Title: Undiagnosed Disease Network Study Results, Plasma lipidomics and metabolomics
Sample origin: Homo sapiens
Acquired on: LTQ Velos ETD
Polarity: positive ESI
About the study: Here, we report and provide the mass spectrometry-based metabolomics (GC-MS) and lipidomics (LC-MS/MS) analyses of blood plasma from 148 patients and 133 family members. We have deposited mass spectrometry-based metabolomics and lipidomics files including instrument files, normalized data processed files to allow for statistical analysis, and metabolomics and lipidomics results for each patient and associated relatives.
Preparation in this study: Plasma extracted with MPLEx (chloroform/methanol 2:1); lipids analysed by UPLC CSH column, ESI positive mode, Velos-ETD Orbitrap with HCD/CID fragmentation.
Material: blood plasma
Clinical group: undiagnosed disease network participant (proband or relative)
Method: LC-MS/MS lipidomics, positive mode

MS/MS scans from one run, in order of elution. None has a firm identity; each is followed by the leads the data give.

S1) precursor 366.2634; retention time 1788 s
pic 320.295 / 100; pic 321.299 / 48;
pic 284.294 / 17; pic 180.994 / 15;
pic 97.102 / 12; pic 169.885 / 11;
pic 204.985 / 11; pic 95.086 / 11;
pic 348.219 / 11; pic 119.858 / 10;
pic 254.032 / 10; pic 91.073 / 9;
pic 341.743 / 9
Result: Ion formula probably C21H36NO4+. A better scan would help confirm this.

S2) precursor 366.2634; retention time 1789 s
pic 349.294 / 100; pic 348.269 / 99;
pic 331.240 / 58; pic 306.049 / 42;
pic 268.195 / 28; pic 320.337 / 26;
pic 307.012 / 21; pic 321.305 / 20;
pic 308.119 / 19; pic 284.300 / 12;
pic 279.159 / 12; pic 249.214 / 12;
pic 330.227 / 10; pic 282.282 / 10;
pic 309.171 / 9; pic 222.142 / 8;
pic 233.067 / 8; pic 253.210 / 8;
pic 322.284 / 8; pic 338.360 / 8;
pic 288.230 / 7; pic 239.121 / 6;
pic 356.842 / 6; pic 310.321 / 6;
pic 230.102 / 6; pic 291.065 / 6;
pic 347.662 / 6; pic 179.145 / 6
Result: Ion formula probably C21H36NO4+. Much of the strong signal is not assigned to this ion.

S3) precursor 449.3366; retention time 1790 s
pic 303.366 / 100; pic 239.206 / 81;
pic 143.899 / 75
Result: Ion formula probably C26H45N2O4+. A better scan would help confirm this.

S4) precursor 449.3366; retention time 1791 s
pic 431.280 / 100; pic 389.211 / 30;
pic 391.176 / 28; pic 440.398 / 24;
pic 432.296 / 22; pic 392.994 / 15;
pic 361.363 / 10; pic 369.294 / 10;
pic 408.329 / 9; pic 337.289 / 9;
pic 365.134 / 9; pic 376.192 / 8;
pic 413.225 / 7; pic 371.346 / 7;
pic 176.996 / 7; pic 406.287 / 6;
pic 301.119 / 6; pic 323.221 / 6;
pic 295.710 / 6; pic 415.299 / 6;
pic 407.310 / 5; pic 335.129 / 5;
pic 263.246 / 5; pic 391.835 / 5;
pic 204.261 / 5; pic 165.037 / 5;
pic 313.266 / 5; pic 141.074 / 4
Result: Ion formula probably C26H45N2O4+. A better scan would help confirm this. Much of the strong signal is not assigned to this ion.

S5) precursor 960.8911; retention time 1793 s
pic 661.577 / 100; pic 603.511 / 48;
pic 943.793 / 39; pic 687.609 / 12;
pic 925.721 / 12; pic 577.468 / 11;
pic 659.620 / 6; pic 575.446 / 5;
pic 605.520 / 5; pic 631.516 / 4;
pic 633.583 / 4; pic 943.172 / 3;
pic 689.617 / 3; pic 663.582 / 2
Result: Ion formula C61H118NO6+; adduct and structure open. A better scan would help confirm this.

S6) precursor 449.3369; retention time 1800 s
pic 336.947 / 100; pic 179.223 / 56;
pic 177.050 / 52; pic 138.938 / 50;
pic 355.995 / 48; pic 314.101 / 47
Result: Ion formula probably C26H45N2O4+. A better scan would help confirm this.

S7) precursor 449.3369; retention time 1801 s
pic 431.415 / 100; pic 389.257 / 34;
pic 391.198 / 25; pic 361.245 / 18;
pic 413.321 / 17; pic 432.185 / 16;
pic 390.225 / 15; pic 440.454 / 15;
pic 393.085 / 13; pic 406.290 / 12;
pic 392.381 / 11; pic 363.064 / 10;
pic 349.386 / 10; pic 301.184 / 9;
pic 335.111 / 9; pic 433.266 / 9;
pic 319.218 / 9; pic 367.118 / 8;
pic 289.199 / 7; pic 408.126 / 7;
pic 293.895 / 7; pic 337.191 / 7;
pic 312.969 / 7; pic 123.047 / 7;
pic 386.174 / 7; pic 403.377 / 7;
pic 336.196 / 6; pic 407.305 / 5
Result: Ion formula probably C26H45N2O4+. A better scan would help confirm this. Much of the strong signal is not assigned to this ion.

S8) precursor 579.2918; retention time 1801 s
pic 301.141 / 100 = C16H22NaO4+; pic 95.085 / 25 = C7H11+;
pic 109.101 / 17 = C8H13+; pic 123.117 / 10 = C9H15+;
pic 97.101 / 8 = C7H13+; pic 137.132 / 6 = C10H17+;
pic 111.117 / 6 = C8H15+; pic 135.116 / 5;
pic 151.148 / 4; pic 239.236 / 3;
pic 357.145 / 3; pic 179.130 / 3;
pic 151.096 / 3; pic 387.423 / 3;
pic 503.889 / 3; pic 502.383 / 3;
pic 314.831 / 2; pic 325.099 / 2;
pic 325.128 / 2; pic 151.109 / 2
Result: Ion formula probably C32H44NaO8+.

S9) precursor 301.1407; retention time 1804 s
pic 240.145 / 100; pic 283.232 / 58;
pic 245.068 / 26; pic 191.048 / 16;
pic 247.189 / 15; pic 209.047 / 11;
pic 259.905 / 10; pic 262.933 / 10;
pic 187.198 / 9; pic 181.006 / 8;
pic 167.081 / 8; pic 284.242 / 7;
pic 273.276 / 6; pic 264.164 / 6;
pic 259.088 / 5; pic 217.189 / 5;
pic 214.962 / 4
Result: Ion formula probably C16H22NaO4+. A better scan would help confirm this. Much of the strong signal is not assigned to this ion.

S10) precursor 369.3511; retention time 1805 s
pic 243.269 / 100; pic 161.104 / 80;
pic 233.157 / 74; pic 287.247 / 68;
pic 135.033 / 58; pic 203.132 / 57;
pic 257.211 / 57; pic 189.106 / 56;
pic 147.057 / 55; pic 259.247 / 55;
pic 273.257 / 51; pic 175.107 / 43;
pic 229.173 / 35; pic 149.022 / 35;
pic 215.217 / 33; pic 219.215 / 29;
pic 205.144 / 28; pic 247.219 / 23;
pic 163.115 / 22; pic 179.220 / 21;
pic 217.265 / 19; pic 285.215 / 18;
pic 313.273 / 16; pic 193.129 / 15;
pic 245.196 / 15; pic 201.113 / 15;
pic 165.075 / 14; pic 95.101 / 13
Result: Ion formula C27H45+; adduct and structure open. A better scan would help confirm this. Much of the strong signal is not assigned to this ion.

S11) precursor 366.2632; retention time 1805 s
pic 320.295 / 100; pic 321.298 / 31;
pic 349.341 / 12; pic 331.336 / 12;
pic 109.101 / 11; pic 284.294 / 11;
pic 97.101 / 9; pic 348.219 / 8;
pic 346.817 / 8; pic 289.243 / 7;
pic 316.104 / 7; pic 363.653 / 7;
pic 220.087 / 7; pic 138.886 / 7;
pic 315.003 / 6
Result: Ion formula probably C21H36NO4+. A better scan would help confirm this.

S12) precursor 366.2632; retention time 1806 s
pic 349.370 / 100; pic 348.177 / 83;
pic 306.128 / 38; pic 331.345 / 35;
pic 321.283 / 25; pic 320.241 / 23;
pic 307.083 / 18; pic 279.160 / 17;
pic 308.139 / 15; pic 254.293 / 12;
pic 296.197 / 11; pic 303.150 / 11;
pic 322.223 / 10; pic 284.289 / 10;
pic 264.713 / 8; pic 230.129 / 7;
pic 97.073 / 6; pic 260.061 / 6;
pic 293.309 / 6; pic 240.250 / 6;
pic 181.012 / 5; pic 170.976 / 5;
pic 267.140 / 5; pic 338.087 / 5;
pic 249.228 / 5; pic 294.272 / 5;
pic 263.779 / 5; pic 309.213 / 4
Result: Ion formula probably C21H36NO4+. Much of the strong signal is not assigned to this ion.

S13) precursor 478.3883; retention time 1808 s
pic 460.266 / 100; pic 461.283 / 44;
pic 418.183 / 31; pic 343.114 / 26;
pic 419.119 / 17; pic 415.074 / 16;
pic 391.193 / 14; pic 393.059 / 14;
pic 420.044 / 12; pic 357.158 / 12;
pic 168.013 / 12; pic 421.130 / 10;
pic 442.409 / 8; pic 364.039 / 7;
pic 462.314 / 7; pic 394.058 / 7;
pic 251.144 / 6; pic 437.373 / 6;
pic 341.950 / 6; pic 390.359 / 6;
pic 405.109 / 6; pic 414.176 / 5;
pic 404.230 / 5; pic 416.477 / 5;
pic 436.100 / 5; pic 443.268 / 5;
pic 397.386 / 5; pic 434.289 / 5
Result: Ion formula probably C29H52NO4+. Much of the strong signal is not assigned to this ion.

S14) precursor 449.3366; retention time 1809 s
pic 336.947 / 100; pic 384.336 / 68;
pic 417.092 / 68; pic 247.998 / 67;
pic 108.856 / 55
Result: Ion formula probably C26H45N2O4+. A better scan would help confirm this.

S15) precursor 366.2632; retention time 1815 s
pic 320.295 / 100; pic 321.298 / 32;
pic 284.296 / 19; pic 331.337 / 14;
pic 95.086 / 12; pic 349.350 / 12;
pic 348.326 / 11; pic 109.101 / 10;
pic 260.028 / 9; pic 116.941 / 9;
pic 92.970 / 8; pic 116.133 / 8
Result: Ion formula probably C21H36NO4+. A better scan would help confirm this.

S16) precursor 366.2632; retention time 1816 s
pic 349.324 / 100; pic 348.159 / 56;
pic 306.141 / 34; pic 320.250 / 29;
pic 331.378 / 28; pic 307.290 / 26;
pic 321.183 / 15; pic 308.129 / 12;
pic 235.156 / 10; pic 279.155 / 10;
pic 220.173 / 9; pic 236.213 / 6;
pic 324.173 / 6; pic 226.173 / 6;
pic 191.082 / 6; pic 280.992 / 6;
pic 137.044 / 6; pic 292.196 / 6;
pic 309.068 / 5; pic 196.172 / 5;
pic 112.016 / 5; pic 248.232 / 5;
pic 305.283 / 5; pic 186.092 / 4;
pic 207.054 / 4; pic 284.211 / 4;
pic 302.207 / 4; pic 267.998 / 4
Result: Ion formula probably C21H36NO4+. Much of the strong signal is not assigned to this ion.

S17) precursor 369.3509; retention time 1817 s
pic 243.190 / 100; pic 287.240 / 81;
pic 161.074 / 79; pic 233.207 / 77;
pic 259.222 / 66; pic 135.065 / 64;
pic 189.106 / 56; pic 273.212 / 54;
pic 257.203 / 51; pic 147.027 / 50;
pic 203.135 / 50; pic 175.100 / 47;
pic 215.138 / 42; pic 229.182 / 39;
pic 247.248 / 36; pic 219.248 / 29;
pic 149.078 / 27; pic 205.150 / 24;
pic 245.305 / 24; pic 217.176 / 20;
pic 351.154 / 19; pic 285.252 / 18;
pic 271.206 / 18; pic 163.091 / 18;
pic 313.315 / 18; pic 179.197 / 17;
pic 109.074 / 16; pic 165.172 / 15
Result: Ion formula probably C27H45+. A better scan would help confirm this. Much of the strong signal is not assigned to this ion.

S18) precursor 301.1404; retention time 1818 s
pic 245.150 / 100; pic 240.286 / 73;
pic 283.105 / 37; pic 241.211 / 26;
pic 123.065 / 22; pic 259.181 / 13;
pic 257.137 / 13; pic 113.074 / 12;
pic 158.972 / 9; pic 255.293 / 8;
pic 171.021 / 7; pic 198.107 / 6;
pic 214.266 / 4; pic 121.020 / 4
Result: Ion formula probably C16H22NaO4+. A better scan would help confirm this. Much of the strong signal is not assigned to this ion.

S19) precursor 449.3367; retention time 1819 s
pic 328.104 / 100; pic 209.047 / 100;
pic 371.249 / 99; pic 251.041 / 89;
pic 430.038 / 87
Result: Ion formula probably C26H45N2O4+. A better scan would help confirm this.
